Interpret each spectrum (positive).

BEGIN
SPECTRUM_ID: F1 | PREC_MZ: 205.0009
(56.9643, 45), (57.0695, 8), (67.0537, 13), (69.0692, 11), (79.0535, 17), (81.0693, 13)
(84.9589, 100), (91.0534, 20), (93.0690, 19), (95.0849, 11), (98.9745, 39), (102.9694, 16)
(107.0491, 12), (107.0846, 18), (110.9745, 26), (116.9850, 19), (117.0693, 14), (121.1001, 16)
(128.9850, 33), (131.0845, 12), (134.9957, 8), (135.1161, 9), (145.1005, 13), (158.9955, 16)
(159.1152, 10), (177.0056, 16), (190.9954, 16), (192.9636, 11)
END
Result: Probably not a sample metabolite as such: calcium adduct ion, CaC5H9O6+. Estimated probability 0.69. It comes off at 19.9 min.

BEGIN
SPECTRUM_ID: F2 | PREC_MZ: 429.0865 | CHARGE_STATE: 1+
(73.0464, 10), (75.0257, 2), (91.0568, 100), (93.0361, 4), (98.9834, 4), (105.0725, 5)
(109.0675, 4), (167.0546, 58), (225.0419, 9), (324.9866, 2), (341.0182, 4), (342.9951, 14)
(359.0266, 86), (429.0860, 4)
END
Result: Reads as siloxane background ion. Estimated probability 0.95. It comes off at 19.9 min.

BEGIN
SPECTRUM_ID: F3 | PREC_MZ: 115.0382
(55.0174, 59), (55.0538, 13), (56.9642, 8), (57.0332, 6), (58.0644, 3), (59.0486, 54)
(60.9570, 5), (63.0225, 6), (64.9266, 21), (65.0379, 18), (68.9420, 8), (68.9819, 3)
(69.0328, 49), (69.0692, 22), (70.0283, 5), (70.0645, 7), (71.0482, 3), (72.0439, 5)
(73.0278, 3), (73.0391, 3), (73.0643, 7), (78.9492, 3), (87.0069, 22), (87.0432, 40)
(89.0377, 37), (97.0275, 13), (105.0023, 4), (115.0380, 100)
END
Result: Mass differences fit CO to 87.0432, C2H4 to 87.0069, CH2O2 to 69.0328, C2H4O2 to 55.0174. Small ions: 97.0275 C5H5O2+, 87.0432 C4H7O2+, 87.0069 C3H3O3+, 69.0328 C4H5O+, 65.0379 C5H5+, 59.0486 C3H7O+, 55.0538 C4H7+, 55.0174 C3H3O+. It comes off at 19.9 min.

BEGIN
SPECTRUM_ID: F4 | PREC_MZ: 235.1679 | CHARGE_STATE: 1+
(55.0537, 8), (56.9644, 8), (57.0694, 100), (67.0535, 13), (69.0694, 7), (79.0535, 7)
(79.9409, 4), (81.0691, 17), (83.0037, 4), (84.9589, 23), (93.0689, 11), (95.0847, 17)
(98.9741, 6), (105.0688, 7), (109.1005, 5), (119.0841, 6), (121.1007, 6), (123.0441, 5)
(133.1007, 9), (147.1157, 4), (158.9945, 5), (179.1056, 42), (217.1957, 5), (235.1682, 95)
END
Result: [M+H]+ of C15H22O2; a weak lead is 3,5-Ditert-butyl-4-hydroxybenzaldehyde, CC(C)(C)c1cc(C=O)cc(C(C)(C)C)c1O or something close to it. Estimated probability 0.54. It comes off at 19.9 min.
Ranked candidates for C15H22O2 [M+H]+: 0.27 3,5-Ditert-butyl-4-hydroxybenzaldehyde, CC(C)(C)c1cc(C=O)cc(C(C)(C)C)c1O | 0.12 3,5-Di-tert-butylsalicylaldehyde, CC(C)(C)c1cc(C=O)c(O)c(C(C)(C)C)c1 | 0.61 something else

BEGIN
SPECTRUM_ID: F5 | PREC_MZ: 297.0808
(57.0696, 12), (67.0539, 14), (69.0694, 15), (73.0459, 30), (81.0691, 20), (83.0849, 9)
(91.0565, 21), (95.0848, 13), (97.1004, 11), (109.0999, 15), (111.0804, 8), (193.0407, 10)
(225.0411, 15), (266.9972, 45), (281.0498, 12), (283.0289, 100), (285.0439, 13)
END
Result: Small ions: 95.0848 C7H11+, 83.0849 C6H11+, 81.0691 C6H9+, 69.0694 C5H9+, 67.0539 C5H7+, 57.0696 C4H9+. It comes off at 19.9 min.

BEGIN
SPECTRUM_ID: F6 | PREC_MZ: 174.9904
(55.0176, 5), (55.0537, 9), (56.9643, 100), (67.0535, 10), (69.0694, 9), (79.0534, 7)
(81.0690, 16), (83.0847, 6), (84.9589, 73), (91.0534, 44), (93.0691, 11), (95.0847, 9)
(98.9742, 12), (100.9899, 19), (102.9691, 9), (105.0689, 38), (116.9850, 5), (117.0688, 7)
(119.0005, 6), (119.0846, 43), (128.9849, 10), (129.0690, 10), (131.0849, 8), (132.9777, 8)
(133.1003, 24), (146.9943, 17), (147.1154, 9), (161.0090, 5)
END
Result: Mass differences fit CO to 146.9943, C2H2O3 to 100.9899. Small ions: 55.0176 C3H3O+. It comes off at 19.9 min.

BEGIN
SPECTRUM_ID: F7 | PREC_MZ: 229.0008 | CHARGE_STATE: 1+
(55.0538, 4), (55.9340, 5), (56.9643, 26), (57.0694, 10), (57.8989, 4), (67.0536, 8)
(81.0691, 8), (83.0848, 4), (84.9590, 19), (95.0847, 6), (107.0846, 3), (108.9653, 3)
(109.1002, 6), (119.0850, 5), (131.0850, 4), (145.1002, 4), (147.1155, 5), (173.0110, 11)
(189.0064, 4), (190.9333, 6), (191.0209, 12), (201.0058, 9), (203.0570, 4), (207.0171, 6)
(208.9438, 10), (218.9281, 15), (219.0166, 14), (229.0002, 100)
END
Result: Reads as inorganic or metal-containing ion. A better scan would help confirm this. Estimated probability 0.78. It comes off at 19.9 min.

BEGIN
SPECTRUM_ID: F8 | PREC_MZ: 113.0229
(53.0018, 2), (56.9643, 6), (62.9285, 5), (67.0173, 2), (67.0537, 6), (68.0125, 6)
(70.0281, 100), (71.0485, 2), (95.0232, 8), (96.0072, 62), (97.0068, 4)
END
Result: Best ion formula, uncertain: C5H5O3+. Some main peaks are unassigned, so the spectrum may be mixed. It comes off at 19.9 min.

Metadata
Organism or sample type: Homo sapiens
Acquired on: Orbitrap Fusion Lumos
Preparation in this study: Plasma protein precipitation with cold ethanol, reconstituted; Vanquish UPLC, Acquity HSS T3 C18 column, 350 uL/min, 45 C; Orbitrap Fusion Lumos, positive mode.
Sample metadata: group: suite 1 material A; extract: cold ethanol protein precipitation; material: plasma (NIST RM 8231 suite); method: C18 HSS T3, positive mode
Data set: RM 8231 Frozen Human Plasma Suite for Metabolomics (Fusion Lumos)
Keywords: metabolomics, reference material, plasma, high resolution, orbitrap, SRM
